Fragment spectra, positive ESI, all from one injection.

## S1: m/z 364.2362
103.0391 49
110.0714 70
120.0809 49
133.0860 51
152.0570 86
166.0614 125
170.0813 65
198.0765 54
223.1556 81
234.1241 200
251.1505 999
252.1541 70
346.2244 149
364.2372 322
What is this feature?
Best ion formula, uncertain: C18H30N5O3+. RT 3.3 min.
Peaks: m/z 103.0391 C4H7O3+; m/z 110.0714 C5H8N3+; m/z 152.0570 C5H6N5O+; m/z 166.0614 C7H8N3O2+; m/z 170.0813 C8H12NO3+; m/z 223.1556 C11H19N4O+; m/z 234.1241 C12H16N3O2+; m/z 251.1505 C12H19N4O2+; m/z 346.2244 C18H28N5O2+ loss of H2O; m/z 364.2372 precursor

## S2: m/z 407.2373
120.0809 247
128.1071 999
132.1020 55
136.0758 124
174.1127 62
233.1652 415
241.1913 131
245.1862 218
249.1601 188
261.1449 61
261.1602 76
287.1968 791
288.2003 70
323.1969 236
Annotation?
C18H35N2O8+; most likely C18H34N2O8 as [M+H]+. No structure assigned. RT 3.1 min.
Peaks: m/z 128.1071 C7H14NO+; m/z 132.1020 C6H14NO2+; m/z 174.1127 C8H16NO3+; m/z 241.1913 C13H25N2O2+; m/z 245.1862 C12H25N2O3+; m/z 261.1449 C11H21N2O5+; m/z 261.1602 C15H21N2O2+; m/z 287.1968 C14H27N2O4+; m/z 323.1969 C17H27N2O4+ loss of CH8O4

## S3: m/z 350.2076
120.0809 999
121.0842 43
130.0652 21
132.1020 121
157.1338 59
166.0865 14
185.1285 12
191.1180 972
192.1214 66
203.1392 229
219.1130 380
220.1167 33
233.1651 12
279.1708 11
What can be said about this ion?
Tentatively Ala-Phe-Ile, CCC(C)C(NC(=O)C(Cc1ccccc1)NC(=O)C(C)N)C(=O)O or a related isomer (C18H27N3O4, [M+H]+). RT 3.0 min.
Structure candidates for C18H27N3O4 [M+H]+, most likely first: 16% Ala-Phe-Leu, CC(C)CC(NC(=O)C(Cc1ccccc1)NC(=O)C(C)N)C(=O)O; 12% Ala-Phe-Ile, CCC(C)C(NC(=O)C(Cc1ccccc1)NC(=O)C(C)N)C(=O)O; 72% not listed
Peaks: m/z 132.1020 C6H14NO2+; m/z 157.1338 C8H17N2O+; m/z 191.1180 C11H15N2O+; m/z 203.1392 C9H19N2O3+; m/z 219.1130 C12H15N2O2+

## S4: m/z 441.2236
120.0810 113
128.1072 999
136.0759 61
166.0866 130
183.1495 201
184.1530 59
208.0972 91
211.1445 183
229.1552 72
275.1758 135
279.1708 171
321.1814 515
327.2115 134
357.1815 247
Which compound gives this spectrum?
C21H33N2O8+; most likely C21H32N2O8 as [M+H]+. No structure assigned. Class: Carboxylic acids and derivatives. RT 3.3 min.
Structure candidates for C21H32N2O8 [M+H]+, most likely first: 11% CC(C)CC(NC1OC(CO)C(O)C(O)C1O)C(=O)NC(Cc1ccccc1)C(=O)O (in silico); 89% not listed
Peaks: m/z 128.1072 C7H14NO+; m/z 166.0866 C9H12NO2+; m/z 183.1495 C10H19N2O+; m/z 208.0972 C11H14NO3+; m/z 211.1445 C11H19N2O2+; m/z 229.1552 C11H21N2O3+; m/z 275.1758 C16H23N2O2+; m/z 279.1708 C15H23N2O3+; m/z 321.1814 C17H25N2O4+; m/z 357.1815 C20H25N2O4+ loss of CH8O4

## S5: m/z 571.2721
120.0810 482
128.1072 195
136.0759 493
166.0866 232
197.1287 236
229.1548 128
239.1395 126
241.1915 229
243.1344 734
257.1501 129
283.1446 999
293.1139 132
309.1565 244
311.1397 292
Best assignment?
By mass alone: 128.1072 C7H14NO+. RT 3.3 min.

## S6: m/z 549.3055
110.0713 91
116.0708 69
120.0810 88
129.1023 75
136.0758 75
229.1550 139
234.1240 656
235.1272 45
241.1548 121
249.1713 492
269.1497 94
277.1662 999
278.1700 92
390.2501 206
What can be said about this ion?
Best ion formula, uncertain: C26H41N6O7+. This scan alone may not settle the call. RT 3.2 min.
Peaks: m/z 110.0713 C5H8N3+; m/z 116.0708 C5H10NO2+; m/z 229.1550 C11H21N2O3+; m/z 234.1240 C12H16N3O2+; m/z 241.1548 C12H21N2O3+; m/z 249.1713 C13H21N4O+; m/z 269.1497 C13H21N2O4+; m/z 277.1662 C14H21N4O2+

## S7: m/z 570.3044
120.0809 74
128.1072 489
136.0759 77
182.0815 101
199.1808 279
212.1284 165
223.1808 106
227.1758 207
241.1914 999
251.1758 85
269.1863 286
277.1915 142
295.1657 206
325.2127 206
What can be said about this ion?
By mass alone: 128.1072 C7H14NO+. RT 3.4 min.

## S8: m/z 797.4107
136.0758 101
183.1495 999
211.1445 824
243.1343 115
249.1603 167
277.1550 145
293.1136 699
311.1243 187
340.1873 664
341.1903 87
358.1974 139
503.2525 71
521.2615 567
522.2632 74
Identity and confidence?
C40H57N6O11+; most likely C40H56N6O11 as [M+H]+. No structure assigned. RT 3.3 min.
Peaks: m/z 183.1495 C10H19N2O+; m/z 211.1445 C11H19N2O2+; m/z 243.1343 C11H19N2O4+; m/z 249.1603 C14H21N2O2+; m/z 277.1550 C15H21N2O3+; m/z 293.1136 C14H17N2O5+; m/z 340.1873 C16H26N3O5+; m/z 358.1974 C16H28N3O6+; m/z 521.2615 C25H37N4O8+

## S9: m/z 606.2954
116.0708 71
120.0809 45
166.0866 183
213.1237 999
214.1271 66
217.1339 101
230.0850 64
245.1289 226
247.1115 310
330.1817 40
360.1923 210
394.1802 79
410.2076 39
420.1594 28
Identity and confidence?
C29H44N5O7S+; most likely C29H43N5O7S as [M+H]+. No structure assigned. Class: Polypeptides. RT 3.2 min.
Peaks: m/z 116.0708 C5H10NO2+; m/z 166.0866 C9H12NO2+; m/z 213.1237 C10H17N2O3+; m/z 217.1339 C13H17N2O+; m/z 230.0850 C10H16NO3S+; m/z 245.1289 C14H17N2O2+

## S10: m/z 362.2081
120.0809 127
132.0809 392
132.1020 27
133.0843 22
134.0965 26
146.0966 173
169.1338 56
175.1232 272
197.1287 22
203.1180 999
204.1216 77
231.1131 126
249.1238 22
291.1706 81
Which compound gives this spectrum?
C19H28N3O4+; most likely C19H27N3O4 as [M+H]+. No structure assigned. RT 3.2 min.
Peaks: m/z 132.0809 C9H10N+; m/z 146.0966 C10H12N+; m/z 169.1338 C9H17N2O+; m/z 175.1232 C11H15N2+; m/z 203.1180 C12H15N2O+; m/z 231.1131 C13H15N2O2+; m/z 291.1706 C16H23N2O3+ loss of C3H5NO

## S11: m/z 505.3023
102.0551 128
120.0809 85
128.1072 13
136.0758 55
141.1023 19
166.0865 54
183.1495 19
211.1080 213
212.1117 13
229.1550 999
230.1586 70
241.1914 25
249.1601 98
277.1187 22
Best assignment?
Tentatively CCC(C)C(NC(=O)C1CCCN1C(=O)C(NC(=O)C(N)Cc1ccc(O)cc1)C(C)CC)C(=O)O or a related isomer (C26H40N4O6, [M+H]+). RT 3.5 min.
Peaks: m/z 102.0551 C4H8NO2+; m/z 166.0865 C9H12NO2+; m/z 211.1080 C10H15N2O3+; m/z 229.1550 C11H21N2O3+; m/z 249.1601 C14H21N2O2+

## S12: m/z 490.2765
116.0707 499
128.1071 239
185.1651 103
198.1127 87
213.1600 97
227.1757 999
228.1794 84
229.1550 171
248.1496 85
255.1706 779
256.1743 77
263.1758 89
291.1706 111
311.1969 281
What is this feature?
By mass alone: 128.1071 C7H14NO+, 116.0707 C5H10NO2+. Tentative formulas, best first: C22H40N3O9+, score 0.25. RT 3.1 min.

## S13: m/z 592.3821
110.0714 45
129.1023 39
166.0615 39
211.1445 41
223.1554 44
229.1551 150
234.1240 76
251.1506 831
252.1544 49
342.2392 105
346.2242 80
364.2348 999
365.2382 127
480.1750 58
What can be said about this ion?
Tentatively CCC(C)C(NC(=O)C1CCCN1C(=O)C(Cc1cnc[nH]1)NC(=O)C(CC(C)C)NC(=O)C(N)CC(C)C)C(=O)O or a related isomer (C29H49N7O6, [M+H]+). Class: Polypeptides. RT 3.2 min.
Peaks: m/z 110.0714 C5H8N3+; m/z 211.1445 C11H19N2O2+; m/z 223.1554 C11H19N4O+; m/z 229.1551 C11H21N2O3+; m/z 234.1240 C12H16N3O2+; m/z 251.1506 C12H19N4O2+; m/z 364.2348 C18H30N5O3+

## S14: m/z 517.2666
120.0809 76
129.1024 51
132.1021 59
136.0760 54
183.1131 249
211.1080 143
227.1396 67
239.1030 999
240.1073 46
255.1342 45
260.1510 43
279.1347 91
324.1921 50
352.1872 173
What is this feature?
Best ion formula, uncertain: C26H37N4O7+. RT 3.3 min.
Structure candidates for C26H36N4O7 [M+H]+, most likely first: 7% CC(C)CC(NC(=O)C1CC(O)CN1C(=O)C1CCCN1C=O)C(=O)NC(Cc1ccccc1)C(=O)O (in silico); 4% CCC(C)C(NC(=O)C1CC(O)CN1C(=O)C1CCCN1C=O)C(=O)NC(Cc1ccccc1)C(=O)O (in silico); 89% not listed
Peaks: m/z 132.1021 C6H14NO2+; m/z 183.1131 C9H15N2O2+; m/z 211.1080 C10H15N2O3+; m/z 227.1396 C11H19N2O3+; m/z 239.1030 C11H15N2O4+; m/z 255.1342 C12H19N2O4+; m/z 279.1347 C14H19N2O4+; m/z 324.1921 C16H26N3O4+; m/z 352.1872 C17H26N3O5+

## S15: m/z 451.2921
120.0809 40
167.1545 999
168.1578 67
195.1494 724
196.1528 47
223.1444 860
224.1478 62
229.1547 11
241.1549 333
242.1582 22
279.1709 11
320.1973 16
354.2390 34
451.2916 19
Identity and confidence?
Best ion formula, uncertain: C23H39N4O5+. RT 3.5 min.
Peaks: m/z 167.1545 C10H19N2+; m/z 195.1494 C11H19N2O+; m/z 223.1444 C12H19N2O2+; m/z 241.1549 C12H21N2O3+; m/z 451.2916 precursor

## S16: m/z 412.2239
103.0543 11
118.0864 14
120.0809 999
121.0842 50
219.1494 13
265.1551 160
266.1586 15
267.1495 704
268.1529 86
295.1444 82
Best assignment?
Likely Phe-Phe-Val, CC(C)C(NC(=O)C(Cc1ccccc1)NC(=O)C(N)Cc1ccccc1)C(=O)O or a close isomer (C23H29N3O4, [M+H]+). Class: Carboxylic acids and derivatives. RT 3.3 min.
Structure candidates for C23H29N3O4 [M+H]+, most likely first: 73% Phe-Phe-Val, CC(C)C(NC(=O)C(Cc1ccccc1)NC(=O)C(N)Cc1ccccc1)C(=O)O; 27% not listed
Peaks: m/z 265.1551 C14H21N2O3+; m/z 267.1495 C17H19N2O+; m/z 295.1444 C18H19N2O2+

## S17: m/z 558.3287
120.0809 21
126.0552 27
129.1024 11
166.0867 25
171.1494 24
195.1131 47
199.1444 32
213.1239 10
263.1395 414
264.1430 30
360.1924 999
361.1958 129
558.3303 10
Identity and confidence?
Likely CC(C)C(N)C(=O)NC(C(=O)N1CCCC1C(=O)N1CCCC1C(=O)NC(Cc1ccccc1)C(=O)O)C(C)C or a close isomer (C29H43N5O6, [M+H]+). Class: Polypeptides. RT 3.2 min.
Structure candidates for C29H43N5O6 [M+H]+, most likely first: 78% CC(C)C(N)C(=O)NC(C(=O)N1CCCC1C(=O)N1CCCC1C(=O)NC(Cc1ccccc1)C(=O)O)C(C)C; 22% not listed
Peaks: m/z 195.1131 C10H15N2O2+; m/z 263.1395 C14H19N2O3+; m/z 360.1924 C19H26N3O4+; m/z 558.3303 precursor

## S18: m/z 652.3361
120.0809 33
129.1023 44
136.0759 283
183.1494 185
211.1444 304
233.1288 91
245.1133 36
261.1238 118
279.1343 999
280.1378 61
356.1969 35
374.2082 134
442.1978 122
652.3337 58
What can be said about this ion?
Tentatively CC(C)CC(N)C(=O)N1CCCC1C(=O)NC(Cc1ccc(O)cc1)C(=O)N1CCCC1C(=O)NC(Cc1ccc(O)cc1)C(=O)O or a related isomer (C34H45N5O8, [M+H]+). RT 3.0 min.
Structure candidates for C34H45N5O8 [M+H]+, most likely first: 24% CC(C)CC(N)C(=O)N1CCCC1C(=O)NC(Cc1ccc(O)cc1)C(=O)N1CCCC1C(=O)NC(Cc1ccc(O)cc1)C(=O)O; 4% CCC(C)C(N)C(=O)N1CCCC1C(=O)NC(Cc1ccc(O)cc1)C(=O)N1CCCC1C(=O)NC(Cc1ccc(O)cc1)C(=O)O (in silico); 72% not listed
Peaks: m/z 183.1494 C10H19N2O+; m/z 211.1444 C11H19N2O2+; m/z 233.1288 C13H17N2O2+; m/z 261.1238 C14H17N2O3+; m/z 279.1343 C14H19N2O4+; m/z 374.2082 C20H28N3O4+; m/z 442.1978 C23H28N3O6+; m/z 652.3337 precursor

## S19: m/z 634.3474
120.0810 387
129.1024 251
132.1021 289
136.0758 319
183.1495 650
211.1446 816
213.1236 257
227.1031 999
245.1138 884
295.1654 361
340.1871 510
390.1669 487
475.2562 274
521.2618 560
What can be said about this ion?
Tentatively CCC(C)C(NC(=O)C(Cc1ccc(O)cc1)NC(=O)C(CC(C)C)NC(=O)C1CCCN1C(=O)C(N)CCC(=O)O)C(=O)O or a related isomer (C31H47N5O9, [M+H]+). Class: Polypeptides. RT 3.3 min.
Peaks: m/z 132.1021 C6H14NO2+; m/z 183.1495 C10H19N2O+; m/z 211.1446 C11H19N2O2+; m/z 213.1236 C10H17N2O3+; m/z 227.1031 C10H15N2O4+; m/z 245.1138 C10H17N2O5+; m/z 295.1654 C15H23N2O4+; m/z 340.1871 C16H26N3O5+; m/z 390.1669 C19H24N3O6+; m/z 475.2562 C24H35N4O6+; m/z 521.2618 C25H37N4O8+

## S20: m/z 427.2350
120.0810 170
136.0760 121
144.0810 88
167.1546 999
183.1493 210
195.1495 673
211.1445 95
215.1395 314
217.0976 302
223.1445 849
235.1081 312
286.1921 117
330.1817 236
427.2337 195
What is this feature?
Best ion formula, uncertain: C23H31N4O4+. RT 3.4 min.
Peaks: m/z 144.0810 C10H10N+; m/z 167.1546 C10H19N2+; m/z 183.1493 C10H19N2O+; m/z 195.1495 C11H19N2O+; m/z 211.1445 C11H19N2O2+; m/z 215.1395 C10H19N2O3+; m/z 217.0976 C12H13N2O2+; m/z 223.1445 C12H19N2O2+; m/z 235.1081 C12H15N2O3+; m/z 286.1921 C17H24N3O+; m/z 330.1817 C18H24N3O3+ loss of C5H7NO; m/z 427.2337 precursor

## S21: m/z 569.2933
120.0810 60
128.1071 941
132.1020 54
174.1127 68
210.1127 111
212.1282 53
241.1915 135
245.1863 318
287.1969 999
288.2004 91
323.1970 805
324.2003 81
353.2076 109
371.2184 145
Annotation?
Neutral losses: C12H20O10 to 245.1863. By mass alone: 174.1127 C8H16NO3+, 132.1020 C6H14NO2+, 128.1071 C7H14NO+. RT 3.1 min.

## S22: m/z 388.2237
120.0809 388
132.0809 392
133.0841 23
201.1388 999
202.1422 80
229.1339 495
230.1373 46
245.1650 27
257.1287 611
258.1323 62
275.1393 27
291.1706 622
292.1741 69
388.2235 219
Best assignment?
C21H30N3O4+; most likely C21H29N3O4 as [M+H]+. No structure assigned. Class: Carboxylic acids and derivatives. RT 3.4 min.
Peaks: m/z 132.0809 C9H10N+; m/z 201.1388 C13H17N2+; m/z 229.1339 C14H17N2O+; m/z 257.1287 C15H17N2O2+; m/z 291.1706 C16H23N2O3+ loss of C5H7NO; m/z 388.2235 precursor

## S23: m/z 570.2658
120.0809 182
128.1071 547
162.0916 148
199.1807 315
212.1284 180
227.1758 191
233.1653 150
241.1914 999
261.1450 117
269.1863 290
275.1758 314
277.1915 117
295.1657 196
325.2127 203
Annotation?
Best ion formula, uncertain: C26H40N3O11+. RT 3.4 min.
Peaks: m/z 128.1071 C7H14NO+; m/z 162.0916 C10H12NO+; m/z 199.1807 C11H23N2O+; m/z 212.1284 C11H18NO3+; m/z 227.1758 C12H23N2O2+; m/z 233.1653 C14H21N2O+; m/z 241.1914 C13H25N2O2+; m/z 261.1450 C11H21N2O5+; m/z 269.1863 C14H25N2O3+; m/z 275.1758 C16H23N2O2+; m/z 277.1915 C16H25N2O2+; m/z 295.1657 C15H23N2O4+; m/z 325.2127 C17H29N2O4+

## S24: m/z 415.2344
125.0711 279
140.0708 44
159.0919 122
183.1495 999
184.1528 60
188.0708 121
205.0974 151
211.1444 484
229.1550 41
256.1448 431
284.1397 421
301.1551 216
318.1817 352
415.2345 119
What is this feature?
Tentatively CCC(C)C(NC(=O)C(Cc1c[nH]c2ccccc12)NC(=O)C1CCCN1)C(=O)O or a related isomer (C22H30N4O4, [M+H]+). Class: Carboxylic acids and derivatives. RT 3.3 min.
Peaks: m/z 125.0711 C6H9N2O+; m/z 140.0708 C7H10NO2+; m/z 159.0919 C10H11N2+; m/z 183.1495 C10H19N2O+; m/z 188.0708 C11H10NO2+; m/z 205.0974 C11H13N2O2+; m/z 211.1444 C11H19N2O2+; m/z 229.1550 C11H21N2O3+; m/z 256.1448 C15H18N3O+; m/z 284.1397 C16H18N3O2+; m/z 301.1551 C17H21N2O3+; m/z 318.1817 C17H24N3O3+ loss of C5H7NO; m/z 415.2345 precursor

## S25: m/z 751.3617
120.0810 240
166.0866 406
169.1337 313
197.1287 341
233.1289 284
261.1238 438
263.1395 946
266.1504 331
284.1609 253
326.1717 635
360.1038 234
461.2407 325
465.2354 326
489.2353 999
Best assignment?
By mass alone: 169.1337 C9H17N2O+. Tentative formulas, best first: C32H55N4O16+, score 0.18. RT 3.3 min.

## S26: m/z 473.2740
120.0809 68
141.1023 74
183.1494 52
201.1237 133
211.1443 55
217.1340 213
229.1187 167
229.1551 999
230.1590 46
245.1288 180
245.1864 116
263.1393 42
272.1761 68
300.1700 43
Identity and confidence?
Best ion formula, uncertain: C25H37N4O5+. This scan alone may not settle the call. RT 3.4 min.
Structure candidates for C25H36N4O5 [M+H]+, most likely first: 12% CCC(C)C(NC(=O)C1CCCN1C(=O)C(Cc1ccccc1)NC(=O)C1CCCN1)C(=O)O (in silico); 88% not listed
Peaks: m/z 141.1023 C7H13N2O+; m/z 183.1494 C10H19N2O+; m/z 201.1237 C9H17N2O3+; m/z 211.1443 C11H19N2O2+; m/z 217.1340 C13H17N2O+; m/z 229.1187 C10H17N2O4+; m/z 229.1551 C11H21N2O3+; m/z 245.1288 C14H17N2O2+; m/z 245.1864 C12H25N2O3+; m/z 263.1393 C14H19N2O3+; m/z 272.1761 C16H22N3O+; m/z 300.1700 C17H22N3O2+

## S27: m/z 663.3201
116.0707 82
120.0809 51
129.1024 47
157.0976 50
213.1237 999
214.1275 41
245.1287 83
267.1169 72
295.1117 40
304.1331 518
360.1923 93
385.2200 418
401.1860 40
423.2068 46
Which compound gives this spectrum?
By mass alone: 157.0976 C7H13N2O2+, 116.0707 C5H10NO2+. RT 3.4 min.

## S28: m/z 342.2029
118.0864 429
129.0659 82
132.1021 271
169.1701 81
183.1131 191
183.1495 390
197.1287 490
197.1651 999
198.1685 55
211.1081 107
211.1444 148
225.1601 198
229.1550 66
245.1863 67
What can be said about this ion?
C16H28N3O5+; most likely C16H27N3O5 as [M+H]+. No structure assigned. RT 3.4 min.
Peaks: m/z 118.0864 C5H12NO2+; m/z 129.0659 C5H9N2O2+; m/z 132.1021 C6H14NO2+; m/z 169.1701 C10H21N2+; m/z 183.1131 C9H15N2O2+; m/z 183.1495 C10H19N2O+; m/z 197.1287 C10H17N2O2+; m/z 197.1651 C11H21N2O+; m/z 211.1081 C10H15N2O3+; m/z 211.1444 C11H19N2O2+; m/z 225.1601 C12H21N2O2+; m/z 229.1550 C11H21N2O3+; m/z 245.1863 C12H25N2O3+ loss of C4H3NO2

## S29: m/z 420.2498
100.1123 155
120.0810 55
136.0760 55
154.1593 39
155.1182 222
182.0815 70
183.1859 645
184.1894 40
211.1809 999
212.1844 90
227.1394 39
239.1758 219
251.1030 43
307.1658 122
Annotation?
Best ion formula, uncertain: C22H34N3O5+. RT 3.2 min.
Peaks: m/z 100.1123 C6H14N+; m/z 155.1182 C8H15N2O+; m/z 182.0815 C9H12NO3+; m/z 183.1859 C11H23N2+; m/z 211.1809 C12H23N2O+; m/z 239.1758 C13H23N2O2+; m/z 251.1030 C12H15N2O4+; m/z 307.1658 C16H23N2O4+

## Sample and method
Source: Mycobacterium sp. OK889
Instrument: Q Exactive
Extract: methanol-water (1:1)
Method: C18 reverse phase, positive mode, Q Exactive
Strain: Mycobacterium sp. OK889
Material: culture supernatant
Medium: R2A
Project: Populus trees 153 microbial isolates
Accession: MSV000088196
